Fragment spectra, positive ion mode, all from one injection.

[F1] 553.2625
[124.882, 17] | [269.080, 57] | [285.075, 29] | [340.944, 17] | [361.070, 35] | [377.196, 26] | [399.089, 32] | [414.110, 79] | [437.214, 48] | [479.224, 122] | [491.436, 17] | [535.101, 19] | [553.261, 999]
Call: C26H42NaO11+; most likely C26H42O11 as [M+Na]+. No structure assigned. This ion alone may not settle the call. (p = 0.79). Observed at 10.9 min.
Peak assignments: 269.080 = C16H13O4+; 285.075 = C16H13O5+; 399.089 = C15H20NaO11+; 479.224 = C23H36NaO9+ (loss of C3H6O2); 553.261 = precursor

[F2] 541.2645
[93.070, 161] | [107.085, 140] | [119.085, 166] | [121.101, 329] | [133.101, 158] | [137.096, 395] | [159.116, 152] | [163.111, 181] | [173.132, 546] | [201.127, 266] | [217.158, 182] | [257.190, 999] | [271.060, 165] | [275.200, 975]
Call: C27H41O11+; most likely C27H40O11 as [M+H]+. No structure assigned. (p = 0.83). Observed at 10.9 min.
Peak assignments: 93.070 = C7H9+; 107.085 = C8H11+; 119.085 = C9H11+; 121.101 = C9H13+; 133.101 = C10H13+; 137.096 = C9H13O+; 159.116 = C12H15+; 163.111 = C11H15O+; 173.132 = C13H17+; 201.127 = C14H17O+; 217.158 = C15H21O+; 257.190 = C18H25O+; 275.200 = C18H27O2+

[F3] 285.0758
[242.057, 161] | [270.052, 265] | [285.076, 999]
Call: Tentatively Acacetin, COc1ccc(-c2cc(=O)c3c(O)cc(O)cc3o2)cc1 or a related isomer (C16H12O5, [M+H]+). (p = 0.54). Observed at 10.6 min.
Peak assignments: 242.057 = C14H10O4+•; 270.052 = C15H10O5+•; 285.076 = precursor
Ranked candidates for C16H12O5 [M+H]+: Acacetin, COc1ccc(-c2cc(=O)c3c(O)cc(O)cc3o2)cc1 (0.21); Genkwanin, COc1cc(O)c2c(=O)cc(-c3ccc(O)cc3)oc2c1 (0.08); other (0.71)

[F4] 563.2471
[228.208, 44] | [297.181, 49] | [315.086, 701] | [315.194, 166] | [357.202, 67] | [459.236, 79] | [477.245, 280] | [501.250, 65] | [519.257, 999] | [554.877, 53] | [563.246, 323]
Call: C27H40NaO11+; most likely C27H40O11 as [M+Na]+. No structure assigned. Observed at 10.8 min.

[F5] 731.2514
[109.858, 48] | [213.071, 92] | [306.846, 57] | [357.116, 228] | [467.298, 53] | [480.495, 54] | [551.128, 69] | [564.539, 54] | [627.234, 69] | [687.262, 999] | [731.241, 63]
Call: The ion is C34H44NaO16+. This scan alone may not settle the call. Observed at 10.8 min.

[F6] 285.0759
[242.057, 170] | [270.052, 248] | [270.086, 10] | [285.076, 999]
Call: The ion is C16H13O5+. Observed at 10.8 min.

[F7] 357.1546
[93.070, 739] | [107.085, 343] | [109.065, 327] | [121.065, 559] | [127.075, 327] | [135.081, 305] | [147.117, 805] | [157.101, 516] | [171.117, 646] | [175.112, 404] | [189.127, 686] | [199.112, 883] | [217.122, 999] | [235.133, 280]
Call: C17H25O8+; most likely C17H24O8 as [M+H]+. No structure assigned. (p = 0.81). Observed at 10.5 min.
Peak assignments: 93.070 = C7H9+; 107.085 = C8H11+; 109.065 = C7H9O+; 121.065 = C8H9O+; 127.075 = C7H11O2+; 135.081 = C9H11O+; 147.117 = C11H15+; 157.101 = C12H13+; 171.117 = C13H15+; 175.112 = C12H15O+; 189.127 = C13H17O+; 199.112 = C14H15O+; 217.122 = C14H17O2+

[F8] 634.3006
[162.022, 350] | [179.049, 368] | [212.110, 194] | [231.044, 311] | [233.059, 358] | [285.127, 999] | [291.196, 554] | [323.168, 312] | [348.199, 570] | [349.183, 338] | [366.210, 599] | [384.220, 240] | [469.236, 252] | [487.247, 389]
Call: Tentative composition C28H48N3O11S+. (p = 0.73). Observed at 10.7 min.
Peak assignments: 162.022 = C5H8NO3S+; 212.110 = C11H18NOS+; 285.127 = C21H17O+; 366.210 = C16H32NO8+; 487.247 = C26H37N3O4S+•

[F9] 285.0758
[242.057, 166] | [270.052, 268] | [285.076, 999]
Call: Tentatively Acacetin, COc1ccc(-c2cc(=O)c3c(O)cc(O)cc3o2)cc1 or a related isomer (C16H12O5, [M+H]+). (p = 0.53). Observed at 10.8 min.
Peak assignments: 242.057 = C14H10O4+•; 270.052 = C15H10O5+•; 285.076 = precursor
Ranked candidates for C16H12O5 [M+H]+: Acacetin, COc1ccc(-c2cc(=O)c3c(O)cc(O)cc3o2)cc1 (0.21); Genkwanin, COc1cc(O)c2c(=O)cc(-c3ccc(O)cc3)oc2c1 (0.08); other (0.71)

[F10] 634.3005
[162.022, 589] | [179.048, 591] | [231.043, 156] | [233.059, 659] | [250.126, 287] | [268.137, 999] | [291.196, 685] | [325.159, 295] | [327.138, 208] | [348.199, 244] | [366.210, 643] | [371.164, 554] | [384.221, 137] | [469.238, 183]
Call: C28H48N3O11S+; most likely C28H47N3O11S as [M+H]+. No structure assigned. (p = 0.83). Observed at 10.8 min.
Peak assignments: 162.022 = C5H8NO3S+; 250.126 = C14H20NOS+; 268.137 = C14H22NO2S+; 327.138 = C23H19O2+; 366.210 = C16H32NO8+; 371.164 = C13H27N2O10+; 384.221 = C16H34NO9+; 469.238 = C19H37N2O11+

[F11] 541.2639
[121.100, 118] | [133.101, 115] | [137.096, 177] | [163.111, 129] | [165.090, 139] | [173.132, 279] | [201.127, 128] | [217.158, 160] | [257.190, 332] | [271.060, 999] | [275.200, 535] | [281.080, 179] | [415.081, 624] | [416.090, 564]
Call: C27H41O11+; most likely C27H40O11 as [M+H]+. No structure assigned. (p = 0.82). Observed at 10.8 min.
Peak assignments: 121.100 = C9H13+; 133.101 = C10H13+; 137.096 = C9H13O+; 163.111 = C11H15O+; 165.090 = C10H13O2+; 173.132 = C13H17+; 201.127 = C14H17O+; 217.158 = C15H21O+; 257.190 = C18H25O+; 271.060 = C15H11O5+; 275.200 = C18H27O2+; 281.080 = C17H13O4+

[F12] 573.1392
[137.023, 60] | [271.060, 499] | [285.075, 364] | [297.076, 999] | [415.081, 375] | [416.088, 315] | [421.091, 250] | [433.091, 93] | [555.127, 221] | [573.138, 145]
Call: Tentative composition C31H25O11+. This scan alone may not settle the call. (p = 0.70). Observed at 10.9 min.
Peak assignments: 137.023 = C7H5O3+; 271.060 = C15H11O5+; 285.075 = C16H13O5+; 297.076 = C17H13O5+; 415.081 = C24H15O7+; 416.088 = C24H16O7+•; 421.091 = C23H17O8+; 433.091 = C24H17O8+; 555.127 = C31H23O10+ (loss of H2O); 573.138 = precursor

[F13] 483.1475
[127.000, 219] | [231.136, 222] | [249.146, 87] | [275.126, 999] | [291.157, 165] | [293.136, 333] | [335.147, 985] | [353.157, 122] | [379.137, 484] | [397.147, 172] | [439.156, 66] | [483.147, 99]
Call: C20H28NaO12+; most likely C20H28O12 as [M+Na]+. No structure assigned. Observed at 10.6 min.

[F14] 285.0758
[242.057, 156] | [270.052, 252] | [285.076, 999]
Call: Tentatively Acacetin, COc1ccc(-c2cc(=O)c3c(O)cc(O)cc3o2)cc1 or a related isomer (C16H12O5, [M+H]+). (p = 0.54). Observed at 10.5 min.
Peak assignments: 242.057 = C14H10O4+•; 270.052 = C15H10O5+•; 285.076 = precursor
Ranked candidates for C16H12O5 [M+H]+: Acacetin, COc1ccc(-c2cc(=O)c3c(O)cc(O)cc3o2)cc1 (0.21); Genkwanin, COc1cc(O)c2c(=O)cc(-c3ccc(O)cc3)oc2c1 (0.08); other (0.71)

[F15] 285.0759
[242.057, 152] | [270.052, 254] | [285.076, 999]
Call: Tentatively Acacetin, COc1ccc(-c2cc(=O)c3c(O)cc(O)cc3o2)cc1 or a related isomer (C16H12O5, [M+H]+). (p = 0.53). Observed at 10.9 min.
Peak assignments: 242.057 = C14H10O4+•; 270.052 = C15H10O5+•; 285.076 = precursor
Ranked candidates for C16H12O5 [M+H]+: Acacetin, COc1ccc(-c2cc(=O)c3c(O)cc(O)cc3o2)cc1 (0.21); Genkwanin, COc1cc(O)c2c(=O)cc(-c3ccc(O)cc3)oc2c1 (0.08); other (0.71)

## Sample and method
Source: Sorghum bicolor
Instrument: Orbitrap Fusion
Preparation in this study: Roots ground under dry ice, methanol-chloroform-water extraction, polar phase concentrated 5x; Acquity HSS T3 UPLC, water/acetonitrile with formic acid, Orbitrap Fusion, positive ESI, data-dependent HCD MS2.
Material: root
Strain: accession PI29
Method: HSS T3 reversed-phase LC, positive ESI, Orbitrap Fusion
Project: Sorghum Root Metabolomics
